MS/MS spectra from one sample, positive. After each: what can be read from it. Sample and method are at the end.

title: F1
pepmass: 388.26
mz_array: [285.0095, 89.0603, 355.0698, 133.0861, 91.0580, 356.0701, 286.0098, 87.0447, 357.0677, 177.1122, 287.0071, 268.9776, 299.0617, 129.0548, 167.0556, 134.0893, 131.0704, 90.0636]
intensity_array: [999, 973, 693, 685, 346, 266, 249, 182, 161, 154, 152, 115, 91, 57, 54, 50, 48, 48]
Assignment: Small ions: 89.0603 C4H9O2+, 87.0447 C4H7O2+. No confident formula. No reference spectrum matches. RT 1.0 min.

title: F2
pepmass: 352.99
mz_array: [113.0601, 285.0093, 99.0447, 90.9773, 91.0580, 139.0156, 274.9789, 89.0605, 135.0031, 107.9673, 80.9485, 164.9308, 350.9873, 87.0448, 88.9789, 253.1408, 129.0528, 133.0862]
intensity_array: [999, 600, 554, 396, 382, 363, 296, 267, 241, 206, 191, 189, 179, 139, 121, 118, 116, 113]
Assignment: Small ions: 113.0601 C6H9O2+, 99.0447 C5H7O2+, 89.0605 C4H9O2+. No confident formula. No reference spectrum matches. RT 1.1 min.

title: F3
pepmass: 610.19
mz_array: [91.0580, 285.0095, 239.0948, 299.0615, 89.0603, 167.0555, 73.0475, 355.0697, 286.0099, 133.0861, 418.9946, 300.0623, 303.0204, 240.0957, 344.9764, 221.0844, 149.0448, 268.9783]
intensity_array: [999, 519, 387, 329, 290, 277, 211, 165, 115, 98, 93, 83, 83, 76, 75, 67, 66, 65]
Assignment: Likely siloxane background ion. RT 1.1 min.

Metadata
Sample origin: Theonella swinhoei
MS platform: Q Exactive
Preparation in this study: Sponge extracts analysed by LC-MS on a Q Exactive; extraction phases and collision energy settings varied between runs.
Dataset: Theonella swinhoei (white chemotype)
